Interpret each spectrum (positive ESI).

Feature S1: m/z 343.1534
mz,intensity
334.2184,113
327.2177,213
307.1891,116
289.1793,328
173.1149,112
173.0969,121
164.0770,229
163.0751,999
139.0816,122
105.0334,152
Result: The ion is C20H23O5+. A better scan would help confirm this. Some main peaks are unassigned, so the spectrum may be mixed. Elutes at 4.5 min.

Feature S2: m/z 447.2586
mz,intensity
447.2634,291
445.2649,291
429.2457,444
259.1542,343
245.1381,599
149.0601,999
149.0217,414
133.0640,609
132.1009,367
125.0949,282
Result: Ion formula probably C22H39O9+. A better scan would help confirm this. Elutes at 4.6 min.

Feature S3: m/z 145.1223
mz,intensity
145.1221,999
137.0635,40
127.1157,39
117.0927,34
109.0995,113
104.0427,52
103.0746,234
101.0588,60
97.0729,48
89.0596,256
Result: Ion C8H17O2+, likely [M+H]+ of C8H16O2; structure open. Elutes at 4.7 min.

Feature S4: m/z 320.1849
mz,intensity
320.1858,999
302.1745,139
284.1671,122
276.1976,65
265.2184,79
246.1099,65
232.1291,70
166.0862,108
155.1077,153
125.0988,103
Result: Ion formula probably C18H26NO4+. A better scan would help confirm this. Elutes at 4.7 min.

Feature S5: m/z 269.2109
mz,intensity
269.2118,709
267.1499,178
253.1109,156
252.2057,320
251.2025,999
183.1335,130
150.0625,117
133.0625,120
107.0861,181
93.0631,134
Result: Ion formula probably C16H29O3+. Elutes at 4.7 min.

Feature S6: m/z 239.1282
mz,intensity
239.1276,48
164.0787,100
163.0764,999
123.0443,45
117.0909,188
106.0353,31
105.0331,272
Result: The ion is C13H19O4+. A better scan would help confirm this. Elutes at 4.7 min.

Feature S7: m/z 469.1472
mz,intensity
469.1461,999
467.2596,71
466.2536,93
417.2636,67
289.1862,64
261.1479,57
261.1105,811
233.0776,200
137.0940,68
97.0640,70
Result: Ion formula probably C23H26NaO9+. Another ion of the same compound would help confirm this. Elutes at 4.7 min.
Annotated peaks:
469.1461 precursor
261.1479 C16H21O3+
233.0776 C11H14NaO4+
137.0940 C7H14NaO+
97.0640 C6H9O+

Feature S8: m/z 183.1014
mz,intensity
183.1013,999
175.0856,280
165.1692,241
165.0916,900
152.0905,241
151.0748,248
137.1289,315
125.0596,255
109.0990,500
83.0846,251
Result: Ion C10H15O3+, likely [M+H]+ of C10H14O3; structure open. Some main peaks are unassigned, so the spectrum may be mixed. Elutes at 4.7 min.

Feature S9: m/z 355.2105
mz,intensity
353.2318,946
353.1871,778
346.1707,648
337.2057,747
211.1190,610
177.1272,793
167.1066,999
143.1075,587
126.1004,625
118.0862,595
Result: Ion formula probably C19H31O6+. A better scan would help confirm this. Some main peaks are unassigned, so the spectrum may be mixed. Elutes at 4.8 min.

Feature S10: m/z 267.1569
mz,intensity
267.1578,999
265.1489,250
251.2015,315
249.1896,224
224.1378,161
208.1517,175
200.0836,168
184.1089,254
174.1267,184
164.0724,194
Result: Ion formula probably C13H24NaO4+. This spectrum alone may not be enough to confirm it. Elutes at 4.8 min.

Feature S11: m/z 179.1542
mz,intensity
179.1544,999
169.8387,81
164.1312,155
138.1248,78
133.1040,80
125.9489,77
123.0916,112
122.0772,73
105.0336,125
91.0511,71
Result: Neutral losses: C4H8 to 123.0916. Small ions: 123.0916 C7H11N2+. No formula scored well. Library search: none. Elutes at 4.8 min.

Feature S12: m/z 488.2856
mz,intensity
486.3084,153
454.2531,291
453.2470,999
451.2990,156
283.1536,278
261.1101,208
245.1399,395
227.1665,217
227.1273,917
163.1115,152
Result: Ion formula probably C24H42NO9+. Elutes at 4.8 min.
Annotated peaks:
453.2470 C24H37O8+ loss of H2O + NH3
283.1536 C15H23O5+
245.1399 C12H21O5+
227.1665 C16H21N+•
227.1273 C12H19O4+
163.1115 C11H15O+

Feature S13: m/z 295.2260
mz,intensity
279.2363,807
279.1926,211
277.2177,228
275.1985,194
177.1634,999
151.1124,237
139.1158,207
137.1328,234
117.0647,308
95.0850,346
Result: Ion formula probably C18H31O3+. Some main peaks are unassigned, so the spectrum may be mixed. Elutes at 4.9 min.

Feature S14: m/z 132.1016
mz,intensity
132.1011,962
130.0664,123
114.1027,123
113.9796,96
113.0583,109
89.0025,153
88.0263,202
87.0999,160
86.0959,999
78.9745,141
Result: Ion C6H14NO2+, likely [M+H]+ of C6H13NO2; structure open. Elutes at 4.9 min.

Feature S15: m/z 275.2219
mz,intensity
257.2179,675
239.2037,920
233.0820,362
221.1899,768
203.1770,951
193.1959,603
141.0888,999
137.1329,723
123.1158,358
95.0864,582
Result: Ion formula probably C15H31O4+. Some main peaks are unassigned, so the spectrum may be mixed. Elutes at 5.1 min.

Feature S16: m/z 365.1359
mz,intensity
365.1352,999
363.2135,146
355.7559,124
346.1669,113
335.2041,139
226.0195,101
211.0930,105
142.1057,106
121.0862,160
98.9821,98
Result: Ion formula probably C20H22NaO5+. A better scan would help confirm this. Elutes at 5.1 min.

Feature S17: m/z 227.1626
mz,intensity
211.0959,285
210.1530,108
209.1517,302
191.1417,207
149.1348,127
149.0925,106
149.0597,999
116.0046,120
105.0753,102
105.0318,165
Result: Neutral losses: H2O to 209.1517, 2 H2O to 191.1417. No formula scored well. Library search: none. Elutes at 5.1 min.

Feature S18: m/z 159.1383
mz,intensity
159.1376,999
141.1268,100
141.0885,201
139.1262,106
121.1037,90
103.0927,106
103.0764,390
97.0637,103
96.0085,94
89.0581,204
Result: The ion is C9H19O2+. A better scan would help confirm this. Elutes at 5.1 min.

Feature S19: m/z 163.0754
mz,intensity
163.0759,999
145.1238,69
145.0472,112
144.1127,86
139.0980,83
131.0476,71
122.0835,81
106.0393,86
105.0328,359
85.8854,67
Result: Ion formula probably C10H11O2+. Elutes at 5.2 min.

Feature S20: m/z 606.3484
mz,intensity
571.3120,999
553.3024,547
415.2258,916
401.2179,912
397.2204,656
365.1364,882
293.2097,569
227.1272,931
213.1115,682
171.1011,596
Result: The ion is C29H52NO12+. Likely class: Glycerolipids. A better scan would help confirm this. Elutes at 5.2 min.
Annotated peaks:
571.3120 C29H47O11+ loss of H2O + NH3
553.3024 C29H45O10+ loss of 2 H2O + NH3
401.2179 C20H33O8+
397.2204 C21H33O7+
293.2097 C18H29O3+
227.1272 C12H19O4+
213.1115 C11H17O4+
171.1011 C9H15O3+

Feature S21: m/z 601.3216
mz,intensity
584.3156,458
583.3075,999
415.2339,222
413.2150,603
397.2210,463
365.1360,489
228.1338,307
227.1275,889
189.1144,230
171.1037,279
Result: Neutral losses: H2O to 583.3075. No formula scored well. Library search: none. Elutes at 5.2 min.

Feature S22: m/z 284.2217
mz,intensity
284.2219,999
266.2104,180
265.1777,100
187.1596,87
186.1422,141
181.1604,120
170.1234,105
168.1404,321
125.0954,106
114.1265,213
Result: Neutral losses: H2O to 266.2104. No formula scored well. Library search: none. Elutes at 5.2 min.

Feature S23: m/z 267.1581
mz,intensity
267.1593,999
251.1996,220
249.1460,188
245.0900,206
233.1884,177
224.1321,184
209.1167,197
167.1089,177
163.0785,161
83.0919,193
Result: Ion formula probably C15H23O4+. This spectrum alone may not be enough to confirm it. Some main peaks are unassigned, so the spectrum may be mixed. Elutes at 5.3 min.

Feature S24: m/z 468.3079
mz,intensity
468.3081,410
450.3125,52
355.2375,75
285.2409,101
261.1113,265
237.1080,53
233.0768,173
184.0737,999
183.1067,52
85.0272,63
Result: Ion formula probably C22H47NO7P+. Likely class: Glycerophospholipids. Elutes at 5.3 min.
Annotated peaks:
468.3081 precursor
355.2375 C20H36O3P+ loss of C2H11NO4
285.2409 C17H33O3+ loss of C5H14NO4P
261.1113 C8H22O7P+
184.0737 C5H15NO4P+

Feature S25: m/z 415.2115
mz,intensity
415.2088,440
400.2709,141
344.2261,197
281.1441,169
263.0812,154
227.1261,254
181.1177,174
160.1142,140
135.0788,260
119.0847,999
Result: Ion formula probably C24H31O6+. A better scan would help confirm this. Some main peaks are unassigned, so the spectrum may be mixed. Elutes at 5.3 min.

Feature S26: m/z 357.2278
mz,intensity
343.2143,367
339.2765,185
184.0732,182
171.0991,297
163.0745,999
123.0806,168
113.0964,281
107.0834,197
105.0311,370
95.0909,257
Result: Small ions: 113.0964 C7H13O+. No formula scored well. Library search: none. Elutes at 5.3 min.

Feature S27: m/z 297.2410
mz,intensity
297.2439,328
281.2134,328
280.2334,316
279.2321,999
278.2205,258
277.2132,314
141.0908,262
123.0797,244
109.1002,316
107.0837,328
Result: The ion is C18H33O3+. A better scan would help confirm this. Some main peaks are unassigned, so the spectrum may be mixed. Elutes at 5.3 min.

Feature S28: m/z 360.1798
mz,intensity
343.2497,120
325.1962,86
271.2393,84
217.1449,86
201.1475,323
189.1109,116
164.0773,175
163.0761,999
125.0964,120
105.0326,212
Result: The ion is C20H26NO5+. A better scan would help confirm this. Elutes at 5.4 min.
Annotated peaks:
201.1475 C11H21O3+ loss of C9H5NO2
189.1109 C9H17O4+ loss of C11H9NO
163.0761 C10H11O2+ loss of C10H15NO3
125.0964 C8H13O+
105.0326 C7H5O+

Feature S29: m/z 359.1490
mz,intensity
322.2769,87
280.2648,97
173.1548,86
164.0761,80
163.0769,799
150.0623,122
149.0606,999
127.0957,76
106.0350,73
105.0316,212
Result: Tentatively Triethylene glycol dibenzoate, O=C(OCCOCCOCCOC(=O)c1ccccc1)c1ccccc1 or a related isomer (C20H22O6, [M+H]+). Elutes at 5.5 min.

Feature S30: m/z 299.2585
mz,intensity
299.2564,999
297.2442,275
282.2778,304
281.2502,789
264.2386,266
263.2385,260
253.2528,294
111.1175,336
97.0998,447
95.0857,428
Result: The ion is C18H35O3+. Elutes at 5.6 min.

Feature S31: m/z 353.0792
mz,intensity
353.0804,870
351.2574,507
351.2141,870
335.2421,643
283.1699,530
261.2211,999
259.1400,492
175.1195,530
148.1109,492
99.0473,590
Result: Ion formula probably C18H18KO5+. Another ion of the same compound would help confirm this. Some main peaks are unassigned, so the spectrum may be mixed. Elutes at 5.6 min.

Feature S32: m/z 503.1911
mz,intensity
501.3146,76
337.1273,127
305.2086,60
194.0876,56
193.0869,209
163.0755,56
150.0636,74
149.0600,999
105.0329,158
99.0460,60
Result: Ion formula probably C26H31O10+. Elutes at 5.6 min.
Annotated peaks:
337.1273 C17H21O7+ loss of C9H10O3
193.0869 C11H13O3+
163.0755 C10H11O2+
149.0600 C9H9O2+
105.0329 C7H5O+

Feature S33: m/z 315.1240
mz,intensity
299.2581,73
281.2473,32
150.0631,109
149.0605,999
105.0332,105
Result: Likely Diethylene glycol dibenzoate, O=C(OCCOCCOC(=O)c1ccccc1)c1ccccc1 or a close isomer (C18H18O5, [M+H]+). Elutes at 5.7 min.
Chance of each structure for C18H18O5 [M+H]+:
Diethylene glycol dibenzoate, O=C(OCCOCCOC(=O)c1ccccc1)c1ccccc1 0.43
not listed 0.57
Annotated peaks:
149.0605 C9H9O2+ loss of C9H10O3
105.0332 C7H5O+

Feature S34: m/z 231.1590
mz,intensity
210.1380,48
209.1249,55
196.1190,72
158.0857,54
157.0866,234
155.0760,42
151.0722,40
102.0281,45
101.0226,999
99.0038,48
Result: Tentatively Dibutyl succinate, CCCCOC(=O)CCC(=O)OCCCC or a related isomer (C12H22O4, [M+H]+). Likely class: Fatty Acyls. A better scan would help confirm this. Elutes at 5.7 min.
Chance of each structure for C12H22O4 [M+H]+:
Dibutyl succinate, CCCCOC(=O)CCC(=O)OCCCC 0.31
4-octoxy-4-oxobutanoic acid, CCCCCCCCOC(=O)CCC(=O)O 0.03
not listed 0.66
Annotated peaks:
157.0866 C8H13O3+ loss of C4H10O
101.0226 C4H5O3+ loss of C8H18O

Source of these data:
Sample origin: Homo sapiens
Acquired on: maXis
Preparation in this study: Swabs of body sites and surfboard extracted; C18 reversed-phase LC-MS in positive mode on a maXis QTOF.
Sample metadata: material: skin swab: Mouth; method: C18 reversed phase, positive mode, maXis
Study: Surferbiome Ireland
Keywords: surfer, american gut
